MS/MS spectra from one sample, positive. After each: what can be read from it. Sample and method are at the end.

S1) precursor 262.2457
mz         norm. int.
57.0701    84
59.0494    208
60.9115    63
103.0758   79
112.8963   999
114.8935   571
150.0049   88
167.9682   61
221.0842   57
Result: The ion is C15H33O3+. What was isolated is the M+1 isotope of that ion. The spectrum may be mixed. RT = 3.5 min Collision energy 35.

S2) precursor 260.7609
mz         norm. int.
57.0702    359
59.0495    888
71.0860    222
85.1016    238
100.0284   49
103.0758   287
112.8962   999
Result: Fragments with one fitting formula: 59.0495 C3H7O+, 57.0702 C4H9+. The spectrum may be mixed. RT = 3.5 min Collision energy 35.

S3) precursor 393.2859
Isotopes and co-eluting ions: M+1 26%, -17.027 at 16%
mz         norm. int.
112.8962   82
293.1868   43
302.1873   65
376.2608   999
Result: Tentatively CC(C)(C)C(=O)Nc1cc(NC(=O)C(C)(C)C)cc(NC(=O)C(C)(C)C)c1 or a related isomer (C21H33N3O3, [M+NH4]+). Class: Benzene and substituted derivatives. Confidence 0.51. RT = 3.6 min Collision energy 35.
Candidates for C21H33N3O3 [M+NH4]+, with the chance of each: CC(C)(C)C(=O)Nc1cc(NC(=O)C(C)(C)C)cc(NC(=O)C(C)(C)C)c1: 36% | something else: 64%
Annotated peaks: 293.1868: C16H25N2O3+ | 376.2608: C21H34N3O3+ (NH3 lost)

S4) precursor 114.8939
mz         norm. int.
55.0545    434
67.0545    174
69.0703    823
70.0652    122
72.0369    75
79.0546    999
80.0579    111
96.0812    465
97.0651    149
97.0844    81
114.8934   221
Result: No annotation. The spectrum may be mixed. RT = 3.5 min Collision energy 35.

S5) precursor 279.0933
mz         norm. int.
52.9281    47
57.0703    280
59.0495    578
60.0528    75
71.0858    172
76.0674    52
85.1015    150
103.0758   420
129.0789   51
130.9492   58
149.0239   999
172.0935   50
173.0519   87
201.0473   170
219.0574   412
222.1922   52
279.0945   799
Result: Ion formula probably C18H16OP+. The spectrum may be mixed. RT = 3.6 min Collision energy 35.

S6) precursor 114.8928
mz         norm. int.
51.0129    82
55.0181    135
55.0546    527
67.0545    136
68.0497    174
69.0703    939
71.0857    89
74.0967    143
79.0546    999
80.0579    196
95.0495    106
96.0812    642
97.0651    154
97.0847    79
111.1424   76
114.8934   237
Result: No confident match or formula. The spectrum may be mixed. RT = 3.5 min Collision energy 35.

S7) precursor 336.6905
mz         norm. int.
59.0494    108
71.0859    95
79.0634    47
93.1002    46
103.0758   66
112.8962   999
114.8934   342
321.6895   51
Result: Reads as inorganic or metal-containing ion. Confidence 0.80. RT = 3.5 min Collision energy 35.

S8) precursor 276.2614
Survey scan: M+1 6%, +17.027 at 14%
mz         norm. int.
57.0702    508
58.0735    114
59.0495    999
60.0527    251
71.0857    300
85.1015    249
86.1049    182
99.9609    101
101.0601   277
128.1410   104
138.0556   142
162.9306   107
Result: Likely formula C16H34O3 ([M+H]+, ion C16H35O3+). What was isolated is the M+1 isotope of that ion. Confidence 0.90. RT = 3.6 min Collision energy 35.

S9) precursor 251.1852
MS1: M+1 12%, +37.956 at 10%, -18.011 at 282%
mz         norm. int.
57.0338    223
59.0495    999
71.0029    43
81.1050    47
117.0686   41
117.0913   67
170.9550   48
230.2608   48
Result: Tentatively Tetrapropylene glycol, CC(O)COC(C)COC(C)COC(C)CO or a related isomer (C12H26O5, [M+H]+). Class: Organooxygen compounds. Confidence 0.51. RT = 3.5 min Collision energy 35.
Candidates for C12H26O5 [M+H]+, with the chance of each: Tetrapropylene glycol, CC(O)COC(C)COC(C)COC(C)CO: 38% | CC(O)COCC(C)OC(C)COCC(C)O: 7% | 1-[2-[2-(2-hydroxypropoxy)propoxy]propoxy]propan-2-ol, CC(O)COCC(C)OCC(C)OCC(C)O: 6% | 3-[3-[3-(3-hydroxypropoxy)propoxy]propoxy]propan-1-ol, OCCCOCCCOCCCOCCCO: 4% | something else: 45%
Annotated peaks: 57.0338: C3H5O+ | 59.0495: C3H7O+ | 117.0913: C6H13O2+

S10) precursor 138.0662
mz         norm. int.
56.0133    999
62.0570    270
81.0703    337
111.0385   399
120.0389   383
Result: Ion formula probably C6H8N3O+. The spectrum may be mixed. RT = 3.5 min Collision energy 35.

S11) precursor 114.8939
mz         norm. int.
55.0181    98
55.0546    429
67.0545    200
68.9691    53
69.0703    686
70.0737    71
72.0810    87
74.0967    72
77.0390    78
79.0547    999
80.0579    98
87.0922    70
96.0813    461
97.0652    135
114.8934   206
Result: No annotation. The spectrum may be mixed. RT = 3.4 min Collision energy 35.

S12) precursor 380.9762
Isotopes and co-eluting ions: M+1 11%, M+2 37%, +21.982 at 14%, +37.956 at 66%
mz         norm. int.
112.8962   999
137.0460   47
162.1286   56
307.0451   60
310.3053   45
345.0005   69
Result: Reads as inorganic or metal-containing ion. This scan alone may not settle the call. Confidence 0.78. RT = 3.5 min Collision energy 35.

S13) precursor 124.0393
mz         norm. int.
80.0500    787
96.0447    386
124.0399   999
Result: Tentatively nicotinic acid, O=C(O)c1cccnc1 or a related isomer (C6H5NO2, [M+H]+). Class: Pyridines and derivatives. Confidence 0.53. The spectrum may be mixed. RT = 3.5 min Collision energy 35.
Candidates for C6H5NO2 [M+H]+, with the chance of each: nicotinic acid, O=C(O)c1cccnc1: 38% | Isonicotinic acid, O=C(O)c1ccncc1: 10% | something else: 52%
Annotated peaks: 80.0500: C5H6N+ (CO2 lost) | 96.0447: C5H6NO+ (CO lost) | 124.0399: C6H6NO2+ precursor

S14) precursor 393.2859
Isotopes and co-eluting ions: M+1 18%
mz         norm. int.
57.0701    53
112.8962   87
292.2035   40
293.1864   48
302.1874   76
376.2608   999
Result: Tentatively CC(C)(C)C(=O)Nc1cc(NC(=O)C(C)(C)C)cc(NC(=O)C(C)(C)C)c1 or a related isomer (C21H33N3O3, [M+NH4]+). Class: Benzene and substituted derivatives. Confidence 0.51. RT = 3.5 min Collision energy 35.
Candidates for C21H33N3O3 [M+NH4]+, with the chance of each: CC(C)(C)C(=O)Nc1cc(NC(=O)C(C)(C)C)cc(NC(=O)C(C)(C)C)c1: 36% | something else: 64%
Annotated peaks: 57.0701: C4H9+ | 292.2035: C16H26N3O2+ | 293.1864: C16H25N2O3+ | 376.2608: C21H34N3O3+ (NH3 lost)

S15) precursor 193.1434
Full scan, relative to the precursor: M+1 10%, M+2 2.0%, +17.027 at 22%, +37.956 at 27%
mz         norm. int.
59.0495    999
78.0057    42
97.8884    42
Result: Ion formula probably C9H21O4+. Confidence 0.73. RT = 3.6 min Collision energy 35.
Annotated peaks: 59.0495: C3H7O+

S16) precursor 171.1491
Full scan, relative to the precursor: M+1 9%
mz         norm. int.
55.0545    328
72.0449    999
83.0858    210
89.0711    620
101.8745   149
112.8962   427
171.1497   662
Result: [M+H]+ of C9H18N2O; best candidate, uncertain: 3-Cyclohexyl-1,1-dimethylurea, CN(C)C(=O)NC1CCCCC1. Confidence 0.60. RT = 3.5 min Collision energy 35.
Candidates for C9H18N2O [M+H]+, with the chance of each: 3-Cyclohexyl-1,1-dimethylurea, CN(C)C(=O)NC1CCCCC1: 60% | N,N,4,4,6-pentamethyl-5,6-dihydro-1,3-oxazin-2-amine, CC1CC(C)(C)N=C(N(C)C)O1: 5% | something else: 35%
Annotated peaks: 55.0545: C4H7+ | 72.0449: C3H6NO+ (C6H13N lost) | 83.0858: C6H11+ (C3H8N2O lost) | 89.0711: C3H9N2O+ (C6H10 lost) | 171.1497: C9H19N2O+ precursor

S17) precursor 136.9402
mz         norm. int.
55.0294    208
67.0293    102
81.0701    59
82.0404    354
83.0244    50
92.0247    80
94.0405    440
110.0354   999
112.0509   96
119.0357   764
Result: No annotation. The spectrum may be mixed. RT = 3.4 min Collision energy 35.

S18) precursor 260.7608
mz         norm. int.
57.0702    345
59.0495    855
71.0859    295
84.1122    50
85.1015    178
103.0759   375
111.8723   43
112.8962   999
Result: Fragments with one fitting formula: 59.0495 C3H7O+, 57.0702 C4H9+. The spectrum may be mixed. RT = 3.4 min Collision energy 35.

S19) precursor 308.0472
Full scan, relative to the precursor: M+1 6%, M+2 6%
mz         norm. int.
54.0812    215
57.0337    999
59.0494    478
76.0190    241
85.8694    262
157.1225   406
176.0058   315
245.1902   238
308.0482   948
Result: Likely Inosine, O=c1nc[nH]c2c1ncn2C1OC(CO)C(O)C1O or a close isomer (C10H12N4O5, [M+K]+). What was isolated is the M+1 isotope of that ion. Confidence 0.71. RT = 3.6 min Collision energy 35.

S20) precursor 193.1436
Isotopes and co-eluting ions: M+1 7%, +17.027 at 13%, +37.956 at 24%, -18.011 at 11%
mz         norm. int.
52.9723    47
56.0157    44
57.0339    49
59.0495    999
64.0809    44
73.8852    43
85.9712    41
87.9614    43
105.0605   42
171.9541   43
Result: Ion formula probably C9H21O4+. Confidence 0.90. RT = 3.5 min Collision energy 35.
Candidates for C9H20O4 [M+H]+, with the chance of each: 2-[2-(2-hydroxypropoxy)propoxy]propan-1-ol, CC(O)COC(C)COC(C)CO: 26% | 3-[3-(3-hydroxypropoxy)propoxy]propan-1-ol, OCCCOCCCOCCCO: 10% | CC(CO)OCCCOCCCO (in silico): 4% | something else: 60%
Annotated peaks: 57.0339: C3H5O+ | 59.0495: C3H7O+

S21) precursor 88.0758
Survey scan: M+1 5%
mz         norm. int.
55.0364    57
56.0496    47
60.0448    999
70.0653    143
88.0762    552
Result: Likely formula C4H9NO ([M+H]+, ion C4H10NO+). Confidence 0.77. RT = 3.5 min Collision energy 35.
Candidates for C4H9NO [M+H]+, with the chance of each: N-ethylacetamide, CCNC(C)=O: 14% | Butyramide, CCCC(N)=O: 8% | something else: 78%
Annotated peaks: 56.0496: C3H6N+ (CH4O lost) | 60.0448: C2H6NO+ (C2H4 lost) | 70.0653: C4H8N+ (H2O lost) | 88.0762: C4H10NO+ precursor

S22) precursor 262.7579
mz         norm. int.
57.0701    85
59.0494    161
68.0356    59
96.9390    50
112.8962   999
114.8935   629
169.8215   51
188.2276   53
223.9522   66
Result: Fragments with one fitting formula: 59.0494 C3H7O+, 57.0701 C4H9+. The spectrum may be mixed. RT = 3.5 min Collision energy 35.

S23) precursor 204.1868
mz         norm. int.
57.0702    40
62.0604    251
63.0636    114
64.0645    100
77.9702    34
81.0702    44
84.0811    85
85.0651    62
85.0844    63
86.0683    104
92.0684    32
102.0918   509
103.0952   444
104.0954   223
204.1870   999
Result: The ion is C11H24NO2+. What was isolated is the M+2 isotope of that ion. The spectrum may be mixed. RT = 3.5 min Collision energy 35.

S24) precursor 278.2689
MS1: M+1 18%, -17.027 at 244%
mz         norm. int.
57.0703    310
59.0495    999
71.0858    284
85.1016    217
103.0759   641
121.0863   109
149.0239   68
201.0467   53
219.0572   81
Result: Tentatively 1-[2-(2-methoxyethoxy)ethoxy]decane, CCCCCCCCCCOCCOCCOC or a related isomer (C15H32O3, [M+NH4]+). Class: Organooxygen compounds. Confidence 0.52. RT = 3.6 min Collision energy 35.
Candidates for C15H32O3 [M+NH4]+, with the chance of each: 1-[2-(2-methoxyethoxy)ethoxy]decane, CCCCCCCCCCOCCOCCOC: 52% | 2-(1-decoxypropan-2-yloxy)ethanol, CCCCCCCCCCOCC(C)OCCO: 4% | something else: 44%
Annotated peaks: 57.0703: C4H9+ | 59.0495: C3H7O+ | 71.0858: C5H11+ | 85.1016: C6H13+ | 103.0759: C5H11O2+ | 121.0863: C5H13O3+

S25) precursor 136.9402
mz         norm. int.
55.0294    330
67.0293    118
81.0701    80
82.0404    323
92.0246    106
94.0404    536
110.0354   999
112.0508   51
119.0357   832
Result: Unassigned. The spectrum may be mixed. RT = 3.5 min Collision energy 35.

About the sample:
Source: Vibrio cholerae
Acquired on: Thermo Fusion Orbitrap
Study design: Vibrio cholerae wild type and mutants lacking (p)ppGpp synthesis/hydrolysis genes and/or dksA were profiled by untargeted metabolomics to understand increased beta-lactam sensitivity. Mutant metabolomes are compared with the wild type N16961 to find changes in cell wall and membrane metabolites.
Material: bacterial cells
Genotype: wild type
Strain: N16961 background
Method: hilic pos
Title: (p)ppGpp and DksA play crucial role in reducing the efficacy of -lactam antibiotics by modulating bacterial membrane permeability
